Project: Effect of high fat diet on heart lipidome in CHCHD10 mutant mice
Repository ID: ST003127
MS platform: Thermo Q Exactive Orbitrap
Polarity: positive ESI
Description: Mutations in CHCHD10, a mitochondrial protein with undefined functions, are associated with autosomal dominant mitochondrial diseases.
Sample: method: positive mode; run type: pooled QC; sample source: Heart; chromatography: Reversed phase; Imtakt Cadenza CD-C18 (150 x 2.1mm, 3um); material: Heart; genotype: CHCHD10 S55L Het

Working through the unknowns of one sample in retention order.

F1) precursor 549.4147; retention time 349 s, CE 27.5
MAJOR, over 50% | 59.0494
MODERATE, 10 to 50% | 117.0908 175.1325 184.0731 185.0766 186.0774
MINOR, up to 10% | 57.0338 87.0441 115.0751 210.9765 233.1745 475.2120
Small ions: 117.0908 C6H13O2+, 115.0751 C6H11O2+, 87.0441 C4H7O2+, 59.0494 C3H7O+, 57.0338 C3H5O+. The spectrum may be mixed.

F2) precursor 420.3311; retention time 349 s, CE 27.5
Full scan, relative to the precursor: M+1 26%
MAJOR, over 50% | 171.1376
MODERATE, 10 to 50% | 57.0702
C22H46NO6+; most likely C22H42O6 as [M+NH4]+. No structure assigned. Confidence 0.85.
Ranked candidates for C22H42O6 [M+NH4]+: Triethylene glycol bis(2-ethylhexanoate), CCCCC(CC)C(=O)OCCOCCOCCOC(=O)C(CC)CCCC, p=30% | CCCC(CCC)C(=O)OCCOCCOCCOC(=O)C(CCC)CCC (in silico), p=6% | other, p=64%
Peaks: 171.1376 C10H19O2+ | 57.0702 C4H9+

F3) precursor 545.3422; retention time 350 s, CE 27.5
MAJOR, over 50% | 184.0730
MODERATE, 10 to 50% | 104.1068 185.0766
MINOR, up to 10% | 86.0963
Likely the lipid LPC 20:4 (C28H50NO7P, [M+H]+). What was isolated is the M+1 isotope of that ion. Confidence 0.74.

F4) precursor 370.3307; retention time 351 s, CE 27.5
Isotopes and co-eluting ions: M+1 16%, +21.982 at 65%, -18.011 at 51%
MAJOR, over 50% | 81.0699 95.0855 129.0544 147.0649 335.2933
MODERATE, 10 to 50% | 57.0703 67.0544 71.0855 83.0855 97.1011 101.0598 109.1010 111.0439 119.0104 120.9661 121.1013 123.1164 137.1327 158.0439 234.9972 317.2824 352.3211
C22H44NO3+; most likely C22H43NO3 as [M+H]+. No structure assigned. Confidence 0.74.
Peaks: 352.3211 C22H42NO2+ loss of H2O | 335.2933 C22H39O2+ loss of H2O + NH3 | 317.2824 C22H37O+ loss of 2 H2O + NH3 | 137.1327 C10H17+ | 129.0544 C6H9O3+ | 123.1164 C9H15+ | 121.1013 C9H13+ | 111.0439 C6H7O2+ | 109.1010 C8H13+ | 101.0598 C5H9O2+ | 97.1011 C7H13+ | 95.0855 C7H11+ | 83.0855 C6H11+ | 81.0699 C6H9+ | 71.0855 C5H11+ | 67.0544 C5H7+ | 57.0703 C4H9+

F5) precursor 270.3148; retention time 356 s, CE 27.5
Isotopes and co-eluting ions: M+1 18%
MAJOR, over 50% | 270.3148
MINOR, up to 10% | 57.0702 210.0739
Composition C18H40N+; not identified further. This scan alone may not settle the call. Confidence 0.98.
Peaks: 270.3148 C18H40N+ precursor | 57.0702 C4H9+

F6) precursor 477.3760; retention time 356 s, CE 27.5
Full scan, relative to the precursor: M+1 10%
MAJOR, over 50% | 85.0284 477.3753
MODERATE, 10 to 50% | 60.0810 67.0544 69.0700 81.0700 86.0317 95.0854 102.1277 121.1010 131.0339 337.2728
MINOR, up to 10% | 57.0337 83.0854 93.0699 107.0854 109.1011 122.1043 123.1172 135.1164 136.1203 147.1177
Composition C29H50NO4+; not identified further. What was isolated is the M+1 isotope of that ion. Confidence 0.97.

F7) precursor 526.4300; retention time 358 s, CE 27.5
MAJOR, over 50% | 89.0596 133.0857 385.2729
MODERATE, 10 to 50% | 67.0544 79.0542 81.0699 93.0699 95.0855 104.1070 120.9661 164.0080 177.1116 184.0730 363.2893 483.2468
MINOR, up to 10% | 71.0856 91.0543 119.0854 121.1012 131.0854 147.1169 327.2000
Ion formula probably C27H60NO8+. The call may need more than this one scan. Confidence 0.81. The spectrum may be mixed.
Ranked candidates for C27H56O8 [M+NH4]+: CCCCCCCCCCCCCOCCOCCOCCOCCOCCOCCOCCO, p=10% | CCCCCCCCCCCC(C)OCCOCCOCCOCCOCCOCCOCCO (in silico), p=4% | other, p=86%
Peaks: 327.2000 C14H31O8+ loss of C13H29N | 147.1169 C11H15+ | 131.0854 C10H11+ | 121.1012 C9H13+ | 119.0854 C9H11+ | 95.0855 C7H11+ | 93.0699 C7H9+ | 91.0543 C7H7+ | 81.0699 C6H9+ | 79.0542 C6H7+ | 71.0856 C5H11+ | 67.0544 C5H7+

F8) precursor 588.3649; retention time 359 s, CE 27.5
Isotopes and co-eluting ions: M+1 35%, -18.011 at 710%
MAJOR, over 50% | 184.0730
Likely the lipid PC 22:3 (C30H54NO8P, [M+H]+). Confidence 0.86.

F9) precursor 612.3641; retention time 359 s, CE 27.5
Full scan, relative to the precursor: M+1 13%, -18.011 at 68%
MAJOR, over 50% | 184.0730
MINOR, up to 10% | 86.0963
Likely the lipid PC 24:5 (C32H54NO8P, [M+H]+). Confidence 0.86.
Peaks: 86.0963 C5H12N+

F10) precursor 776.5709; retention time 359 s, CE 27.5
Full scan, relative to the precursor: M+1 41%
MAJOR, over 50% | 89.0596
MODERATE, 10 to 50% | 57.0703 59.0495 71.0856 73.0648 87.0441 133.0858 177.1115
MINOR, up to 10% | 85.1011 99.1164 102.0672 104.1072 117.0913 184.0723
C38H82NO14+; most likely C38H78O14 as [M+NH4]+. No structure assigned. Confidence 0.82.
Ranked candidates for C38H78O14 [M+NH4]+: CCCCCCCCCCCCOCCOCCOCCOCCOCCOCCOCCOCCOCCOCCOCCOCCOCCO, p=30% | other, p=70%
Peaks: 177.1115 C8H17O4+ | 133.0858 C6H13O3+ | 117.0913 C6H13O2+ | 99.1164 C7H15+ | 89.0596 C4H9O2+ | 87.0441 C4H7O2+ | 85.1011 C6H13+ | 73.0648 C4H9O+ | 71.0856 C5H11+ | 59.0495 C3H7O+ | 57.0703 C4H9+

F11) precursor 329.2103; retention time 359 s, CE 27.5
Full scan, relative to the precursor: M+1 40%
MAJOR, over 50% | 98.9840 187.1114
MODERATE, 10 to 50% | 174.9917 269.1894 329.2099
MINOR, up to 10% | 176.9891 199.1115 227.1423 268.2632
C21H29O3+; most likely C21H28O3 as [M+H]+. No structure assigned. Confidence 0.74.
Ranked candidates for C21H28O3 [M+H]+: methyl 7-oxodehydroabietate, COC(=O)C1(C)CCCC2(C)c3ccc(C(C)C)cc3C(=O)CC12, p=41% | COC(=O)C1(C)CCCC2(C)c3cc(O)c(C(C)C)cc3C=CC12, p=6% | C=C(C)c1cc(O)cc2c1CCC1C(C)(C(=O)OC)CCCC21C, p=6% | other, p=47%
Peaks: 329.2099 C21H29O3+ precursor | 269.1894 C19H25O+ loss of C2H4O2 | 227.1423 C16H19O+ loss of C5H10O2 | 199.1115 C14H15O+ loss of C7H14O2 | 187.1114 C13H15O+ loss of C8H14O2

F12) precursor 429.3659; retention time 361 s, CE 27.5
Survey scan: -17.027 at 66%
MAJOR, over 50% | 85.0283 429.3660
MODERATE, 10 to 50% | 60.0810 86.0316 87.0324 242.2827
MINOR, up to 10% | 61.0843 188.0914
Small ions: 85.0283 C4H5O2+, 60.0810 C3H10N+.

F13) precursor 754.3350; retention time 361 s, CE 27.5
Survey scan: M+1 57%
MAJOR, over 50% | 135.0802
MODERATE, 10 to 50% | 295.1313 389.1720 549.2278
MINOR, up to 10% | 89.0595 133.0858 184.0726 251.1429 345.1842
Small ions: 135.0802 C9H11O+, 89.0595 C4H9O2+.

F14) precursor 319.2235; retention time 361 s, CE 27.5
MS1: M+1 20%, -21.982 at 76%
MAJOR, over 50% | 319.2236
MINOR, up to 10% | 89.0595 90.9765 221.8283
Ion formula probably C18H32NaO3+. Confidence 0.51.

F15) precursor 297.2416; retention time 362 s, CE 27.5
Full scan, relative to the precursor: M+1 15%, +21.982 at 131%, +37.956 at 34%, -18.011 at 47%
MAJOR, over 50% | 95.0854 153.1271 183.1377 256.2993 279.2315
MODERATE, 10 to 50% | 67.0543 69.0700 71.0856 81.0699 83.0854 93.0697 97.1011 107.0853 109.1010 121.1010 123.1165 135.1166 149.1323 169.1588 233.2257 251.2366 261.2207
Composition C18H33O3+; not identified further. Confidence 1.00.
Peaks: 279.2315 C18H31O2+ loss of H2O | 261.2207 C18H29O+ loss of 2 H2O | 251.2366 C17H31O+ loss of CH2O2 | 233.2257 C17H29+ loss of CH2O2 + H2O | 183.1377 C11H19O2+ loss of C7H14O | 169.1588 C11H21O+ loss of C7H12O2 | 153.1271 C10H17O+ loss of C8H16O2 | 149.1323 C11H17+ loss of C7H16O3 | 135.1166 C10H15+ loss of C8H18O3 | 123.1165 C9H15+ loss of C9H18O3 | 121.1010 C9H13+ loss of C9H20O3 | 109.1010 C8H13+ loss of C10H20O3 | 107.0853 C8H11+ loss of C10H22O3 | 97.1011 C7H13+ | 95.0854 C7H11+ | 93.0697 C7H9+ | 83.0854 C6H11+ | 81.0699 C6H9+ | 71.0856 C5H11+ | 69.0700 C5H9+ | 67.0543 C5H7+

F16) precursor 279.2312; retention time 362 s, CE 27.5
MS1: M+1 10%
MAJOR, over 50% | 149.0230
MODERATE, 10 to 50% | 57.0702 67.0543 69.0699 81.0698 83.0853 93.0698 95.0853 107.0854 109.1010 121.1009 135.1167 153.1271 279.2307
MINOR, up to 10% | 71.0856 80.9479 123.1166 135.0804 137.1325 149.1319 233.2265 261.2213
Composition C18H31O2+; not identified further. Confidence 1.00.
Peaks: 279.2307 C18H31O2+ precursor | 261.2213 C18H29O+ loss of H2O | 233.2265 C17H29+ loss of CH2O2 | 153.1271 C10H17O+ loss of C8H14O | 149.1319 C11H17+ loss of C7H14O2 | 137.1325 C10H17+ loss of C8H14O2 | 135.1167 C10H15+ loss of C8H16O2 | 135.0804 C9H11O+ loss of C9H20O | 123.1166 C9H15+ loss of C9H16O2 | 121.1009 C9H13+ loss of C9H18O2 | 109.1010 C8H13+ loss of C10H18O2 | 107.0854 C8H11+ loss of C10H20O2 | 95.0853 C7H11+ loss of C11H20O2 | 93.0698 C7H9+ loss of C11H22O2 | 83.0853 C6H11+ loss of C12H20O2 | 81.0698 C6H9+ loss of C12H22O2 | 71.0856 C5H11+ | 69.0699 C5H9+ | 67.0543 C5H7+ | 57.0702 C4H9+

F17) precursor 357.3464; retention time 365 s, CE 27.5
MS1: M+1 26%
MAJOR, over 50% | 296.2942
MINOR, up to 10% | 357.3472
Ion formula probably C21H45N2O2+. Confidence 0.89.
Ranked candidates for C21H44N2O2 [M+H]+: 3-(hexadecanoylamino)-N,N-dimethylpropan-1-amine oxide, CCCCCCCCCCCCCCCC(=O)NCCC[N+](C)(C)[O-], p=30% | N-[2-(2-hydroxyethylamino)ethyl]heptadecanamide, CCCCCCCCCCCCCCCCC(=O)NCCNCCO, p=10% | other, p=60%
Peaks: 357.3472 C21H45N2O2+ precursor | 296.2942 C19H38NO+ loss of C2H7NO

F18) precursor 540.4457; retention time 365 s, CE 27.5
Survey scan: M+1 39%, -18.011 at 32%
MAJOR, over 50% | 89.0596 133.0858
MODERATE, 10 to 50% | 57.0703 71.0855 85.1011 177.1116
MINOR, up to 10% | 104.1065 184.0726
[M+NH4]+ of C28H58O8; a weak lead is CCCCCCCCCCCCCCOCCOCCOCCOCCOCCOCCOCCO or something close to it. Confidence 0.61.
Ranked candidates for C28H58O8 [M+NH4]+: CCCCCCCCCCCCCCOCCOCCOCCOCCOCCOCCOCCO, p=61% | other, p=39%
Peaks: 85.1011 C6H13+ | 71.0855 C5H11+ | 57.0703 C4H9+

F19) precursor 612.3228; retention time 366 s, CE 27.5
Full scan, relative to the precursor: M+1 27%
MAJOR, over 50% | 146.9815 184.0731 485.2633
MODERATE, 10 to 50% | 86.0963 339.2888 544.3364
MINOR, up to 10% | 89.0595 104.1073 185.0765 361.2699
Small ions: 104.1073 C5H14NO+, 89.0595 C4H9O2+, 86.0963 C5H12N+.

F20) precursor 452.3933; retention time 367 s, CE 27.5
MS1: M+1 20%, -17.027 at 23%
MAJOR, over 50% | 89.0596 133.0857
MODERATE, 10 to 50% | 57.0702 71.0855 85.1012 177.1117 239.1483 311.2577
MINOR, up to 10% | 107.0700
[M+NH4]+ of C24H50O6; a weak lead is CCCCCCCCCCCCCCOCCOCCOCCOCCOCCO or something close to it. Likely class: Organooxygen compounds. Confidence 0.52.
Ranked candidates for C24H50O6 [M+NH4]+: CCCCCCCCCCCCCCOCCOCCOCCOCCOCCO, p=43% | other, p=57%
Peaks: 239.1483 C10H23O6+ | 107.0700 C4H11O3+ | 85.1012 C6H13+ | 71.0855 C5H11+ | 57.0702 C4H9+

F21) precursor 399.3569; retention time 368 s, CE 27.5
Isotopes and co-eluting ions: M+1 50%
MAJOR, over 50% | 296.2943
[M+H]+ of C23H46N2O3; probably pendecamaine, CCCCCCCCCCCCCCCC(=O)NCCC[N+](C)(C)CC(=O)[O-] or a near isomer. Confidence 0.81.
Ranked candidates for C23H46N2O3 [M+H]+: pendecamaine, CCCCCCCCCCCCCCCC(=O)NCCC[N+](C)(C)CC(=O)[O-], p=81% | other, p=19%
Peaks: 296.2943 C19H38NO+ loss of C4H9NO2

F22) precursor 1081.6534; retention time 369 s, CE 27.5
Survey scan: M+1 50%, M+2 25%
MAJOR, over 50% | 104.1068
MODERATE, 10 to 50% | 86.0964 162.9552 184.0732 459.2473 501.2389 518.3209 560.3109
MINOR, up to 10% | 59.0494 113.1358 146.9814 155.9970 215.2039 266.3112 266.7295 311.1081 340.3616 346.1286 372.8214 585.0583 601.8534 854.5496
Ion formula probably C52H104KN2O14P2+. Another ion of the same compound would help confirm this. Confidence 0.81.
Peaks: 346.1286 C18H20NO6+ | 162.9552 C2H5KO4P+ | 104.1068 C5H14NO+ | 86.0964 C5H12N+ | 59.0494 C3H7O+
